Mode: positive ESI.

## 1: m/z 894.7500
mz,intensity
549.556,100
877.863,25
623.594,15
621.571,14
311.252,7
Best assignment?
Tentative composition C57H100NO6+. It comes off at 68.6 min.
Fragment ions: 623.594 C40H79O4+; 549.556 C37H73O2+

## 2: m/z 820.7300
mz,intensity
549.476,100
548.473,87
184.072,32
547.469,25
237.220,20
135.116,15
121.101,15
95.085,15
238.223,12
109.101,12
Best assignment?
Small ions: 135.116 C10H15+, 121.101 C9H13+, 109.101 C8H13+, 95.085 C7H11+. No formula scored well. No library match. It comes off at 67.7 min.

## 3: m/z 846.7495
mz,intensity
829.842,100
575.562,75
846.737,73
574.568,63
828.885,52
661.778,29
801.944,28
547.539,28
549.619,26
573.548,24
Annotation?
Tentative composition C53H100NO6+. A better scan would help confirm this. It comes off at 67.8 min.

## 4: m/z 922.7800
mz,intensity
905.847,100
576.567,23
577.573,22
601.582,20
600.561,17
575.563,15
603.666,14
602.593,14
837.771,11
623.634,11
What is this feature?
Tentative composition C59H104NO6+. It comes off at 68.3 min.

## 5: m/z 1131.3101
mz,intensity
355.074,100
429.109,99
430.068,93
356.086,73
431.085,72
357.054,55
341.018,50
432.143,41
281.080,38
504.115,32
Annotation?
Reads as siloxane background ion. A better scan would help confirm this. It comes off at 68.2 min.

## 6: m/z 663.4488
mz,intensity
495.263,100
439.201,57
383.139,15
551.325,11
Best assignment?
[M+H]+ of C42H63O4P; probably Tris(2,4-di-tert-butylphenyl)phosphate, CC(C)(C)c1ccc(OP(=O)(Oc2ccc(C(C)(C)C)cc2C(C)(C)C)Oc2ccc(C(C)(C)C)cc2C(C)(C)C)c(C(C)(C)C)c1 or a near isomer. Likely class: Organic phosphoric acids and derivatives. It comes off at 66.8 min.
Fragment ions: 551.325 C34H48O4P+; 495.263 C30H40O4P+; 439.201 C26H32O4P+; 383.139 C22H24O4P+
Structure candidates for C42H63O4P [M+H]+, most likely first: Tris(2,4-di-tert-butylphenyl)phosphate, CC(C)(C)c1ccc(OP(=O)(Oc2ccc(C(C)(C)C)cc2C(C)(C)C)Oc2ccc(C(C)(C)C)cc2C(C)(C)C)c(C(C)(C)C)c1 43%; tris(3,5-ditert-butylphenyl) phosphate, CC(C)(C)c1cc(OP(=O)(Oc2cc(C(C)(C)C)cc(C(C)(C)C)c2)Oc2cc(C(C)(C)C)cc(C(C)(C)C)c2)cc(C(C)(C)C)c1 3%; other 54%

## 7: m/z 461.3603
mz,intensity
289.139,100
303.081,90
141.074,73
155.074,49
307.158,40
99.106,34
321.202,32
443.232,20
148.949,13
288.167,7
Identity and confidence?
The ion is C29H49O4+. A better scan would help confirm this. Some main peaks are unassigned, so the spectrum may be mixed. It comes off at 68.2 min.

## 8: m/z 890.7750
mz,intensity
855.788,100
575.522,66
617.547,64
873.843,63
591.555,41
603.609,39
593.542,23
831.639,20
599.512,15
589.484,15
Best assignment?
The ion is C55H104NO7+. A better scan would help confirm this. It comes off at 66.9 min.

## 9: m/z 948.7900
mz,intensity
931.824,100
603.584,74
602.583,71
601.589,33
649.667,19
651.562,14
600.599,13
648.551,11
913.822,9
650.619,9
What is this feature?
Tentative composition C61H104NO6+. What was isolated is the M+2 isotope of that ion. It comes off at 68.5 min.

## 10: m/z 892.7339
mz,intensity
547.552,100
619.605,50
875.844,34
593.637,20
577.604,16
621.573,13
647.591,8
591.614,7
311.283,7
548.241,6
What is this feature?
Tentative composition C57H98NO6+. It comes off at 67.4 min.

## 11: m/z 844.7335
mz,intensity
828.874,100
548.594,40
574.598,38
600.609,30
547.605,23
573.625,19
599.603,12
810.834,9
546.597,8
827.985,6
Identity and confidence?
Tentative composition C53H98NO6+. It comes off at 68.1 min.

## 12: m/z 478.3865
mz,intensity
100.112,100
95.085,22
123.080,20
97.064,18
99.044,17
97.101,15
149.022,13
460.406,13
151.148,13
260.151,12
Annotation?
Tentative composition C29H52NO4+. It comes off at 66.9 min.
Fragment ions: 151.148 C11H19+; 149.022 C8H5O3+; 123.080 C8H11O+; 100.112 C6H14N+; 99.044 C5H7O2+; 97.101 C7H13+; 97.064 C6H9O+; 95.085 C7H11+

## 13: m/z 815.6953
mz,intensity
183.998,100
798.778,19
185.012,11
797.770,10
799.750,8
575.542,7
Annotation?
The ion is C47H96N2O6P+. A better scan would help confirm this. Some main peaks are unassigned, so the spectrum may be mixed. It comes off at 67.3 min.

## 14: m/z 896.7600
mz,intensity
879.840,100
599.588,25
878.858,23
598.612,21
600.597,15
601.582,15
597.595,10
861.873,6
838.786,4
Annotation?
Tentative composition C57H102NO6+. A better scan would help confirm this. Some main peaks are unassigned, so the spectrum may be mixed. It comes off at 67.6 min.

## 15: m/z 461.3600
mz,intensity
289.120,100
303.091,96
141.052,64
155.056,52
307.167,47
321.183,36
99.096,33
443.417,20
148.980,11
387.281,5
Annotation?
The ion is C29H49O4+. A better scan would help confirm this. Some main peaks are unassigned, so the spectrum may be mixed. It comes off at 67.1 min.

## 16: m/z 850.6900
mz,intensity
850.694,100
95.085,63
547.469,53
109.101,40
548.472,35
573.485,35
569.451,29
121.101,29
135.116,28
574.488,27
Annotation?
Tentative composition C53H94NaO6+. It comes off at 68.0 min.

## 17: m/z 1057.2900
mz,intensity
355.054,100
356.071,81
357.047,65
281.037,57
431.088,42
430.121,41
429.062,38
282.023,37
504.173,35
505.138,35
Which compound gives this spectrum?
Reads as siloxane background ion. A better scan would help confirm this. It comes off at 67.5 min.

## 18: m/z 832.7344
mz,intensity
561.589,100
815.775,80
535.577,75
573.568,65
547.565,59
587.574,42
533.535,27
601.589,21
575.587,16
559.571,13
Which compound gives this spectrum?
Tentative composition C52H98NO6+. A better scan would help confirm this. It comes off at 68.4 min.

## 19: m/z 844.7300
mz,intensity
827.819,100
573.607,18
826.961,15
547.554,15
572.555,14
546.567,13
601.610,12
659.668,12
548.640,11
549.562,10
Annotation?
Tentative composition C53H98NO6+. A better scan would help confirm this. Some main peaks are unassigned, so the spectrum may be mixed. It comes off at 67.1 min.

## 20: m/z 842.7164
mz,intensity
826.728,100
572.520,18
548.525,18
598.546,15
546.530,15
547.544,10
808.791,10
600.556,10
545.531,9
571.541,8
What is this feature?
The ion is C53H96NO6+. A better scan would help confirm this. It comes off at 67.2 min.

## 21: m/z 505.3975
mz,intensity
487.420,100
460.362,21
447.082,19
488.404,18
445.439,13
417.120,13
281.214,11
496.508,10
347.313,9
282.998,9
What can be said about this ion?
Tentative composition C30H53N2O4+. A better scan would help confirm this. Some main peaks are unassigned, so the spectrum may be mixed. It comes off at 68.4 min.

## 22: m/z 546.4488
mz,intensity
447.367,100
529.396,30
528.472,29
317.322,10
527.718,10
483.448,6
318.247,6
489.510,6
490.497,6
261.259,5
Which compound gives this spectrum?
Tentative composition C34H60NO4+. It comes off at 68.2 min.
Fragment ions: 447.367 C28H49NO3+•

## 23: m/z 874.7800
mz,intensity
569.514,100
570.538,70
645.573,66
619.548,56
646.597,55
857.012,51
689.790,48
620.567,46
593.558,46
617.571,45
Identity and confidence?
Tentative composition C55H104NO6+. It comes off at 67.9 min.

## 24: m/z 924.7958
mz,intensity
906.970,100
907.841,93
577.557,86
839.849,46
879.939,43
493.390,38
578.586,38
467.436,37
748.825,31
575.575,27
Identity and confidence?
Tentative composition C59H106NO6+. It comes off at 68.3 min.

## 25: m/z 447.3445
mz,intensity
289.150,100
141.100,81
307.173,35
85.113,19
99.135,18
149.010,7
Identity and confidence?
Tentative composition C28H47O4+. A better scan would help confirm this. Some main peaks are unassigned, so the spectrum may be mixed. It comes off at 66.8 min.

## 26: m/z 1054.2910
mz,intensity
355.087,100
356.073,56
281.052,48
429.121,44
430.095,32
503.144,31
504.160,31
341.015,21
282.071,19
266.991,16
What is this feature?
Reads as siloxane background ion. A better scan would help confirm this. It comes off at 67.4 min.

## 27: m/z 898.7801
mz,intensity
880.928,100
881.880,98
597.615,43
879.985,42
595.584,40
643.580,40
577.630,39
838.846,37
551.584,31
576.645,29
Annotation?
Tentative composition C57H104NO6+. It comes off at 68.1 min.

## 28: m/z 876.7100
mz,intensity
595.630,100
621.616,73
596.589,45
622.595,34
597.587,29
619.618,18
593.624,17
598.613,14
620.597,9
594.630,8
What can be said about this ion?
Tentative composition C55H96NaO6+. What was isolated is the M+1 isotope of that ion. It comes off at 68.3 min.

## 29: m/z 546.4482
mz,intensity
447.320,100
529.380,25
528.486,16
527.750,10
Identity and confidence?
Tentative composition C34H60NO4+. A better scan would help confirm this. Some main peaks are unassigned, so the spectrum may be mixed. It comes off at 67.1 min.

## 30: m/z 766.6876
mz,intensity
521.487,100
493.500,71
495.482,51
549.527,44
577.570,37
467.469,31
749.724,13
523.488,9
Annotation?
The ion is C47H92NO6+. A better scan would help confirm this. It comes off at 67.6 min.

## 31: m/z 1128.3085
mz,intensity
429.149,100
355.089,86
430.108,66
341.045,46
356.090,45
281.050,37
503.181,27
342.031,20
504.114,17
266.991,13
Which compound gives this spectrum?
Reads as siloxane background ion. A better scan would help confirm this. It comes off at 68.2 min.

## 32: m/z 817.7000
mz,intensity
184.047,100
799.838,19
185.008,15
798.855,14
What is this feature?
Tentative composition C47H96N2O6P+. What was isolated is the M+2 isotope of that ion. It comes off at 68.5 min.

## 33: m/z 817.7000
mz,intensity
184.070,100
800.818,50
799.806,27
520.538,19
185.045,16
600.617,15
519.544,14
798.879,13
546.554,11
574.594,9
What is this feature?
Tentative composition C47H96N2O6P+. What was isolated is the M+2 isotope of that ion. It comes off at 66.8 min.

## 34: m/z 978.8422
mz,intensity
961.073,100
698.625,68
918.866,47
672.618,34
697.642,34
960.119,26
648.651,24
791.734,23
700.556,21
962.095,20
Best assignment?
Tentative composition C63H112NO6+. It comes off at 68.4 min.

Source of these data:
Source: Mus musculus
Instrument: LTQ Orbitrap Velos
Preparation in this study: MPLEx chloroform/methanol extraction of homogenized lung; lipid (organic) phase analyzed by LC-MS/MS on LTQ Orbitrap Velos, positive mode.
Material: lung
Method: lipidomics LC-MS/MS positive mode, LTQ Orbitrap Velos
Time: 1 days
Project: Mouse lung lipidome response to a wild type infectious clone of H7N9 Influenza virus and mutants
Keywords: omics, lipidomics, H7N9
Repository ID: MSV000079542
